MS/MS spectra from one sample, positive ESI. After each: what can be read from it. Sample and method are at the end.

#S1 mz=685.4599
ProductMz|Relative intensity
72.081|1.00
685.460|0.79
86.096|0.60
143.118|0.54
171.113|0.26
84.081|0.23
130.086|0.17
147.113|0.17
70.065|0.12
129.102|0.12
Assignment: Likely formula C32H60N8O8 ([M+H]+, ion C32H61N8O8+). RT = 3.9 min.
Assigned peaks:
  70.065 C4H8N+
  72.081 C4H10N+
  84.081 C5H10N+
  86.096 C5H12N+
  129.102 C6H13N2O+
  130.086 C6H12NO2+
  143.118 C7H15N2O+
  147.113 C6H15N2O2+
  171.113 C8H15N2O2+
  685.460 C32H61N8O8+ precursor

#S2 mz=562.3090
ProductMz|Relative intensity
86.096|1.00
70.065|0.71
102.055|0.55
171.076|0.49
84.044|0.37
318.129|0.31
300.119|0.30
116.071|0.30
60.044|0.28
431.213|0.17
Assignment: Ion formula probably C24H44N5O10+. RT = 4.1 min.
Assigned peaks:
  60.044 C2H6NO+
  70.065 C4H8N+
  84.044 C4H6NO+
  86.096 C5H12N+
  102.055 C4H8NO2+
  116.071 C5H10NO2+
  171.076 C7H11N2O3+
  300.119 C12H18N3O6+
  318.129 C12H20N3O7+
  431.213 C18H31N4O8+

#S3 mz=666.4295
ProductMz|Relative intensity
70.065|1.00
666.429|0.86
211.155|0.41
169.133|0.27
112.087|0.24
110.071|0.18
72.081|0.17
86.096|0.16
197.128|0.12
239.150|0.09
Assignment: Low-mass fragments fit 169.133 C9H17N2O+, 112.087 C5H10N3+, 110.071 C5H8N3+, 86.096 C5H12N+, 72.081 C4H10N+, 70.065 C4H8N+. Often a marker: 110.071 (histidine immonium), 86.096 (leucine or isoleucine immonium), 70.065 (proline immonium); isomers are possible. RT = 3.8 min

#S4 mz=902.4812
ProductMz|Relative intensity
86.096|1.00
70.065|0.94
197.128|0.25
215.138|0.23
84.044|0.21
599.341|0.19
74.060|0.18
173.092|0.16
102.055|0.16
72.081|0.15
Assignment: Ion formula probably C39H68N9O15+. RT = 4.0 min.
Assigned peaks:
  70.065 C4H8N+
  72.081 C4H10N+
  74.060 C3H8NO+
  84.044 C4H6NO+
  86.096 C5H12N+
  102.055 C4H8NO2+
  173.092 C7H13N2O3+
  197.128 C10H17N2O2+
  215.138 C10H19N2O3+

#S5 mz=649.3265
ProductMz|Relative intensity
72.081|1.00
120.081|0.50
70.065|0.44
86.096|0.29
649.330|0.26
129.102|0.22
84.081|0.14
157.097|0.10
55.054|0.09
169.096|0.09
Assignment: Likely formula C29H44N8O9 ([M+H]+, ion C29H45N8O9+). RT = 3.9 min.
Assigned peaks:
  55.054 C4H7+
  70.065 C4H8N+
  72.081 C4H10N+
  84.081 C5H10N+
  86.096 C5H12N+
  120.081 C8H10N+
  129.102 C6H13N2O+
  157.097 C7H13N2O2+
  169.096 C8H13N2O2+
  649.330 C29H45N8O9+ precursor

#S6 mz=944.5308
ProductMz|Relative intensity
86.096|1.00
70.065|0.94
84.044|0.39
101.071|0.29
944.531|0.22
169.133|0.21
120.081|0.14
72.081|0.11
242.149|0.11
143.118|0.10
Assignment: Ion formula probably C43H70N13O11+. RT = 4.1 min.
Assigned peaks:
  70.065 C4H8N+
  72.081 C4H10N+
  84.044 C4H6NO+
  86.096 C5H12N+
  101.071 C4H9N2O+
  120.081 C8H10N+
  143.118 C7H15N2O+
  169.133 C9H17N2O+
  242.149 C11H20N3O3+
  944.531 C43H70N13O11+ precursor

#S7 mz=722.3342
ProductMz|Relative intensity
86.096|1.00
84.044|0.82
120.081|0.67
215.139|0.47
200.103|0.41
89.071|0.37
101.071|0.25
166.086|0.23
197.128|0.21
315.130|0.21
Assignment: Likely formula C32H47N7O12 ([M+H]+, ion C32H48N7O12+). This scan alone may not settle the call. RT = 3.9 min.
Assigned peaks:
  84.044 C4H6NO+
  86.096 C5H12N+
  89.071 C3H9N2O+
  101.071 C4H9N2O+
  120.081 C8H10N+
  166.086 C9H12NO2+
  197.128 C10H17N2O2+
  200.103 C8H14N3O3+
  215.139 C10H19N2O3+
  315.130 C12H19N4O6+

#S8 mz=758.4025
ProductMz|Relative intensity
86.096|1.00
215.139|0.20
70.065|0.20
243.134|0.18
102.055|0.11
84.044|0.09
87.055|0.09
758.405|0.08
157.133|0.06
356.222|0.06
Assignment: Likely formula C32H55N9O12 ([M+H]+, ion C32H56N9O12+). RT = 3.8 min.
Assigned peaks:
  70.065 C4H8N+
  84.044 C4H6NO+
  86.096 C5H12N+
  87.055 C3H7N2O+
  102.055 C4H8NO2+
  157.133 C8H17N2O+
  215.139 C10H19N2O3+
  243.134 C11H19N2O4+
  356.222 C22H30NO3+
  758.405 C32H56N9O12+ precursor

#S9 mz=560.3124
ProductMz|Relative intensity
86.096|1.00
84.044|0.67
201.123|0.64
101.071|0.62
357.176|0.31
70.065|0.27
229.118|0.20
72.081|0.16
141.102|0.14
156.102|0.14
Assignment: Ion formula probably C24H43N6O9+. What was isolated is the M+1 isotope of that ion. RT = 4.0 min

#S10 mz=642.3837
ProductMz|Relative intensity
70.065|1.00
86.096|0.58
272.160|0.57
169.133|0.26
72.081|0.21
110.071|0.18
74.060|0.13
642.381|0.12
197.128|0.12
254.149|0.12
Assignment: Low-mass fragments fit 169.133 C9H17N2O+, 110.071 C5H8N3+, 86.096 C5H12N+, 74.060 C3H8NO+, 72.081 C4H10N+, 70.065 C4H8N+. Often a marker: 110.071 (histidine immonium), 86.096 (leucine or isoleucine immonium), 70.065 (proline immonium); isomers are possible. RT = 3.9 min

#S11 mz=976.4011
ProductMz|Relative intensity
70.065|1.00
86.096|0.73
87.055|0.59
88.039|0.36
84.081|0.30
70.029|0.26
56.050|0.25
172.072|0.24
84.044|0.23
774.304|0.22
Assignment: Low-mass fragments fit 172.072 C6H10N3O3+, 88.039 C3H6NO2+, 87.055 C3H7N2O+, 86.096 C5H12N+, 84.081 C5H10N+, 84.044 C4H6NO+, 70.065 C4H8N+, 70.029 C3H4NO+, 56.050 C3H6N+. Often a marker: 86.096 (leucine or isoleucine immonium), 84.081 (lysine or pipecolate immonium), 84.044 (glutamate or glutamine fragment); isomers are possible. RT = 3.7 min

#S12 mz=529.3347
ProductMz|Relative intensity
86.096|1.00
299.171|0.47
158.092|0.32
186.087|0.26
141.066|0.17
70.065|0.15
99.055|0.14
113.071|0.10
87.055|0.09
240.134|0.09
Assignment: Ion formula probably C24H45N6O7+. The call may need more than this one scan. RT = 4.2 min.
Assigned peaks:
  70.065 C4H8N+
  86.096 C5H12N+
  87.055 C3H7N2O+
  99.055 C4H7N2O+
  113.071 C5H9N2O+
  141.066 C6H9N2O2+
  158.092 C6H12N3O2+
  186.087 C7H12N3O3+
  240.134 C11H18N3O3+
  299.171 C13H23N4O4+

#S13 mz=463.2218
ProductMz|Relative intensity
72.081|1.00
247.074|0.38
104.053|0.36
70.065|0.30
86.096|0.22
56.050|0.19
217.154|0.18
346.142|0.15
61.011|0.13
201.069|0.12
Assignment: Low-mass fragments fit 86.096 C5H12N+, 72.081 C4H10N+, 70.065 C4H8N+, 56.050 C3H6N+. Often a marker: 86.096 (leucine or isoleucine immonium), 70.065 (proline immonium); isomers are possible. Candidate ion formulas, none certain: C19H35N4O7S+, score 0.48. RT = 3.8 min

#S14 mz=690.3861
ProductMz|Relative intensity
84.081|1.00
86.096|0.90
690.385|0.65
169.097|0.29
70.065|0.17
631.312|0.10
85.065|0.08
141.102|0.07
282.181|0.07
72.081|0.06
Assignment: Mass differences fit C3H9N to 631.312. Low-mass fragments fit 169.097 C8H13N2O2+, 141.102 C7H13N2O+, 86.096 C5H12N+, 85.065 C5H9O+, 84.081 C5H10N+, 72.081 C4H10N+, 70.065 C4H8N+. Often a marker: 86.096 (leucine or isoleucine immonium), 84.081 (lysine or pipecolate immonium), 70.065 (proline immonium); isomers are possible. RT = 3.8 min

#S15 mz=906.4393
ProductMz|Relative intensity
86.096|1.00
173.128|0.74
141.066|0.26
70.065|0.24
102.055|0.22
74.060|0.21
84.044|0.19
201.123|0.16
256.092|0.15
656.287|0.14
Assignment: Likely formula C37H63N9O17 ([M+H]+, ion C37H64N9O17+). RT = 3.8 min.
Assigned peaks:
  70.065 C4H8N+
  74.060 C3H8NO+
  84.044 C4H6NO+
  86.096 C5H12N+
  102.055 C4H8NO2+
  141.066 C6H9N2O2+
  173.128 C8H17N2O2+
  201.123 C9H17N2O3+
  256.092 C10H14N3O5+

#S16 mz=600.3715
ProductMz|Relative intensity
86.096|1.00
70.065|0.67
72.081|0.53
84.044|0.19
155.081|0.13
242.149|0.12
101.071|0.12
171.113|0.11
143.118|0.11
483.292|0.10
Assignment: Likely formula C27H49N7O8 ([M+H]+, ion C27H50N7O8+). RT = 3.9 min.
Assigned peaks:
  70.065 C4H8N+
  72.081 C4H10N+
  84.044 C4H6NO+
  86.096 C5H12N+
  101.071 C4H9N2O+
  143.118 C7H15N2O+
  155.081 C7H11N2O2+
  171.113 C8H15N2O2+
  242.149 C11H20N3O3+
  483.292 C22H39N6O6+

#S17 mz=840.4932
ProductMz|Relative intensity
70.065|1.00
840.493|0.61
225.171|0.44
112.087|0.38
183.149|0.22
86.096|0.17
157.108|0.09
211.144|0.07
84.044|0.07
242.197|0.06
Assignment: Low-mass fragments fit 157.108 C6H13N4O+, 112.087 C5H10N3+, 86.096 C5H12N+, 84.044 C4H6NO+, 70.065 C4H8N+. Often a marker: 86.096 (leucine or isoleucine immonium), 70.065 (proline immonium); isomers are possible. RT = 4.0 min

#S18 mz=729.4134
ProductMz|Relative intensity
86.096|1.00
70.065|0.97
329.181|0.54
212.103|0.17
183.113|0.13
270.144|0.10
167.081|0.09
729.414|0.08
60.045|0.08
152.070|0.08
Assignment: Ion formula probably C32H57N8O11+. RT = 4.1 min.
Assigned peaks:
  60.045 C2H6NO+
  70.065 C4H8N+
  86.096 C5H12N+
  152.070 C8H10NO2+
  167.081 C8H11N2O2+
  183.113 C9H15N2O2+
  212.103 C9H14N3O3+
  270.144 C12H20N3O4+
  729.414 C32H57N8O11+ precursor

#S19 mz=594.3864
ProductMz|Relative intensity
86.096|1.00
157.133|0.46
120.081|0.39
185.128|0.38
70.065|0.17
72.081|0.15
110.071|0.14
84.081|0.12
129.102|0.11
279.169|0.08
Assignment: Low-mass fragments fit 157.133 C8H17N2O+, 129.102 C6H13N2O+, 120.081 C8H10N+, 110.071 C5H8N3+, 86.096 C5H12N+, 84.081 C5H10N+, 72.081 C4H10N+, 70.065 C4H8N+. Often a marker: 120.081 (phenylalanine immonium), 86.096 (leucine or isoleucine immonium), 70.065 (proline immonium); isomers are possible. Candidate ion formulas, none certain: C30H52N5O7+, score 0.36. RT = 4.0 min

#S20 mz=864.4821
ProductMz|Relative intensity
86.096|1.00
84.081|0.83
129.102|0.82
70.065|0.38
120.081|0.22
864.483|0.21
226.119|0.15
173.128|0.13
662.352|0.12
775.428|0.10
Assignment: Ion formula probably C40H66N9O12+. RT = 4.2 min.
Assigned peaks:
  70.065 C4H8N+
  84.081 C5H10N+
  86.096 C5H12N+
  120.081 C8H10N+
  129.102 C6H13N2O+
  173.128 C8H17N2O2+
  226.119 C10H16N3O3+
  864.483 C40H66N9O12+ precursor

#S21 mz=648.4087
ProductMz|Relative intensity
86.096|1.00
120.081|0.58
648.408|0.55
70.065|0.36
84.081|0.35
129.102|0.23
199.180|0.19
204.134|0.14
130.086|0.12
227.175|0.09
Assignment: Tentatively CCC(C)C(NC(=O)C(N)CC(C)C)C(=O)NC(Cc1ccccc1)C(=O)NC(C)C(=O)NCC(=O)NC(CCCCN)C(=O)O or a related isomer (C32H53N7O7, [M+H]+). RT = 3.9 min.
Assigned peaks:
  70.065 C4H8N+
  84.081 C5H10N+
  86.096 C5H12N+
  120.081 C8H10N+
  129.102 C6H13N2O+
  130.086 C6H12NO2+
  199.180 C11H23N2O+
  204.134 C8H18N3O3+
  227.175 C12H23N2O2+
  648.408 C32H54N7O7+ precursor
Structure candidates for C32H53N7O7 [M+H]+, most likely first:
  CCC(C)C(NC(=O)C(N)CC(C)C)C(=O)NC(Cc1ccccc1)C(=O)NC(C)C(=O)NCC(=O)NC(CCCCN)C(=O)O (56%)
  something else (44%)

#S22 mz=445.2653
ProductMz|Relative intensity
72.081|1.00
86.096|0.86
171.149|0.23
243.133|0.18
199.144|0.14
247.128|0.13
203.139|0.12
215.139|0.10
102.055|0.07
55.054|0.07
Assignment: Likely formula C20H36N4O7 ([M+H]+, ion C20H37N4O7+). RT = 3.9 min.
Assigned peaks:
  55.054 C4H7+
  72.081 C4H10N+
  86.096 C5H12N+
  102.055 C4H8NO2+
  171.149 C9H19N2O+
  199.144 C10H19N2O2+
  203.139 C9H19N2O3+
  215.139 C10H19N2O3+
  243.133 C11H19N2O4+
  247.128 C10H19N2O5+
Structure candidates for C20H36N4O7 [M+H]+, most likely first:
  CCC(C)C(NC(=O)C(C)NC(=O)C(CCC(=O)O)NC(=O)C(N)CC(C)C)C(=O)O (in silico) (10%)
  something else (90%)

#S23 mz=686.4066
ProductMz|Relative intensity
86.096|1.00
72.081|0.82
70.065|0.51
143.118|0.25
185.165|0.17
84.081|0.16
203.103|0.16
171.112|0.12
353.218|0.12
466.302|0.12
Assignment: Low-mass fragments fit 171.112 C8H15N2O2+, 143.118 C7H15N2O+, 86.096 C5H12N+, 84.081 C5H10N+, 72.081 C4H10N+, 70.065 C4H8N+. Often a marker: 86.096 (leucine or isoleucine immonium), 84.081 (lysine or pipecolate immonium), 70.065 (proline immonium); isomers are possible. RT = 3.9 min

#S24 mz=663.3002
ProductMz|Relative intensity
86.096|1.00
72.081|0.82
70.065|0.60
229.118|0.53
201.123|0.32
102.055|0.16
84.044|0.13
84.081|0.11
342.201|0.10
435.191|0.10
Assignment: Low-mass fragments fit 102.055 C4H8NO2+, 86.096 C5H12N+, 84.081 C5H10N+, 84.044 C4H6NO+, 72.081 C4H10N+, 70.065 C4H8N+. Often a marker: 86.096 (leucine or isoleucine immonium), 70.065 (proline immonium); isomers are possible. RT = 4.0 min

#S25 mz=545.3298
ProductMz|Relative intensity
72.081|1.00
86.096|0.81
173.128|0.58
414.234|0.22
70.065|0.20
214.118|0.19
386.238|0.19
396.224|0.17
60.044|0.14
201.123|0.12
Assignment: Low-mass fragments fit 173.128 C8H17N2O2+, 86.096 C5H12N+, 72.081 C4H10N+, 70.065 C4H8N+, 60.044 C2H6NO+. Often a marker: 86.096 (leucine or isoleucine immonium), 70.065 (proline immonium); isomers are possible. RT = 4.2 min

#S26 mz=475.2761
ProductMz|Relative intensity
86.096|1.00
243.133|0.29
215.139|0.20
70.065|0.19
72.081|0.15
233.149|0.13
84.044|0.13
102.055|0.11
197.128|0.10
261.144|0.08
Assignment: Likely formula C21H38N4O8 ([M+H]+, ion C21H39N4O8+). RT = 3.9 min.
Assigned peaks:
  70.065 C4H8N+
  72.081 C4H10N+
  84.044 C4H6NO+
  86.096 C5H12N+
  102.055 C4H8NO2+
  197.128 C10H17N2O2+
  215.139 C10H19N2O3+
  233.149 C10H21N2O4+
  243.133 C11H19N2O4+
  261.144 C11H21N2O5+

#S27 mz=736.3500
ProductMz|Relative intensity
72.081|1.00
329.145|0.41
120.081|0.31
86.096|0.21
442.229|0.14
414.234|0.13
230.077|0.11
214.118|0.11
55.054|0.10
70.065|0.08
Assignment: Likely formula C33H49N7O12 ([M+H]+, ion C33H50N7O12+). RT = 4.1 min.
Assigned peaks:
  55.054 C4H7+
  70.065 C4H8N+
  72.081 C4H10N+
  86.096 C5H12N+
  120.081 C8H10N+
  214.118 C9H16N3O3+
  230.077 C8H12N3O5+
Structure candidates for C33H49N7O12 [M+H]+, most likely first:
  CCC(C)C(NC(=O)C(CC(=O)O)NC(=O)C(CC(N)=O)NC(=O)C(N)C(C)C)C(=O)NC(Cc1ccccc1)C(=O)NC(CCC(=O)O)C(=O)O (in silico) (10%)
  something else (90%)

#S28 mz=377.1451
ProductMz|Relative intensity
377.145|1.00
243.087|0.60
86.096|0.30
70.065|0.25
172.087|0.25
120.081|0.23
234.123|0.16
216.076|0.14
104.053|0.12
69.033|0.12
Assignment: [M+H]+ of C17H20N4O6, probably Riboflavin, Cc1cc2nc3c(=O)[nH]c(=O)nc-3n(CC(O)C(O)C(O)CO)c2cc1C. Class: Pteridines and derivatives. RT = 3.7 min.
Assigned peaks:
  69.033 C4H5O+
  70.065 C4H8N+
  86.096 C5H12N+
  120.081 C8H10N+
  172.087 C10H10N3+
  216.076 C11H10N3O2+
  234.123 C12H16N3O2+
  243.087 C12H11N4O2+ (*n1c2nc(=O)[nH]c(=O)c-2nc2cc(C)c(C)cc21)
  377.145 C17H21N4O6+ precursor
Structure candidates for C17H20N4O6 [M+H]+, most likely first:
  Riboflavin, Cc1cc2nc3c(=O)[nH]c(=O)nc-3n(CC(O)C(O)C(O)CO)c2cc1C (85%)
  something else (15%)

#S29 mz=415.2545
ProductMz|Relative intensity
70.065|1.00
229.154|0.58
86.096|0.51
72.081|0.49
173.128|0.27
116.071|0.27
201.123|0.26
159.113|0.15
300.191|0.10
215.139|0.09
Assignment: Tentatively CCC(C)C(NC(=O)C1CCCN1C(=O)C(NC(=O)C(N)CO)C(C)C)C(=O)O or a related isomer (C19H34N4O6, [M+H]+). RT = 3.9 min.
Assigned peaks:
  70.065 C4H8N+
  72.081 C4H10N+
  86.096 C5H12N+
  116.071 C5H10NO2+
  159.113 C7H15N2O2+
  173.128 C8H17N2O2+
  201.123 C9H17N2O3+
  215.139 C10H19N2O3+
  229.154 C11H21N2O3+
  300.191 C14H26N3O4+
Structure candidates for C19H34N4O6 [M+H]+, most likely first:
  CCC(C)C(NC(=O)C1CCCN1C(=O)C(NC(=O)C(N)CO)C(C)C)C(=O)O (18%)
  CCC(C)C(NC(=O)C1CCCN1C(=O)C(CO)NC(=O)C(N)C(C)C)C(=O)O (in silico) (4%)
  something else (78%)

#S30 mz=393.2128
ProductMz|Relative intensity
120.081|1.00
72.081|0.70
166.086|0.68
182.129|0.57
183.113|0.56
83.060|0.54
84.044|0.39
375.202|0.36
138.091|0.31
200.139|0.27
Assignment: Tentatively Gln-Val-Phe, CC(C)C(NC(=O)C(N)CCC(N)=O)C(=O)NC(Cc1ccccc1)C(=O)O or a related isomer (C19H28N4O5, [M+H]+). Class: Polypeptides. RT = 3.7 min.
Assigned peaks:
  72.081 C4H10N+
  83.060 C4H7N2+
  84.044 C4H6NO+
  120.081 C8H10N+
  138.091 C8H12NO+
  166.086 C9H12NO2+
  182.129 C9H16N3O+
  183.113 C9H15N2O2+
  200.139 C9H18N3O2+
  375.202 C19H27N4O4+ (H2O lost)
Structure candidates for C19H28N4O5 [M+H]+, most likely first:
  Gln-Val-Phe, CC(C)C(NC(=O)C(N)CCC(N)=O)C(=O)NC(Cc1ccccc1)C(=O)O (52%)
  something else (48%)

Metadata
Sample origin: Mus musculus
Instrument: Q Exactive
Study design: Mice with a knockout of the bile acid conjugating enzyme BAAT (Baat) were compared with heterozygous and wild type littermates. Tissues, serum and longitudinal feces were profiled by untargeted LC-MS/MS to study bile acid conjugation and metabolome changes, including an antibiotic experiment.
Material: duodenum
Extract: 70% methanol
Genotype: wild type
Data set: BAAT knockout mouse metabolome
Repository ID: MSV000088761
